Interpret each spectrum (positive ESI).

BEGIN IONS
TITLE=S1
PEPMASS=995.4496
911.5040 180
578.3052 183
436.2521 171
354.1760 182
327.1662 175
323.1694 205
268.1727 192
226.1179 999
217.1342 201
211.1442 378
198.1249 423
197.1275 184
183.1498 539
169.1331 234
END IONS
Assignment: Best ion formula, uncertain: C43H68N11O12S2+. What was isolated is the M+1 isotope of that ion. Eluted at 323 s.

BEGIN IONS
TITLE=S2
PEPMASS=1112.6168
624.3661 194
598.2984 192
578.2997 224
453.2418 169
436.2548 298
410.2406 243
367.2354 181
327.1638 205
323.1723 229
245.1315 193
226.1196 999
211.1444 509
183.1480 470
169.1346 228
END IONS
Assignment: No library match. No formula scored well. Eluted at 326 s.

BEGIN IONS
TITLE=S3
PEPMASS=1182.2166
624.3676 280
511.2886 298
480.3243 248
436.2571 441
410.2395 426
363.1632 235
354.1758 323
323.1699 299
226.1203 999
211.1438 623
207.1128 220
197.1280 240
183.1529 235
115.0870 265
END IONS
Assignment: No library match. No formula scored well. Low-mass fragments fit 115.0870 C5H11N2O+. Eluted at 326 s.

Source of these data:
Species: Homo sapiens
Acquired on: maXis
Extract: methanol-water (4:1)
Clinical group: healthy
Material: breast milk
Method: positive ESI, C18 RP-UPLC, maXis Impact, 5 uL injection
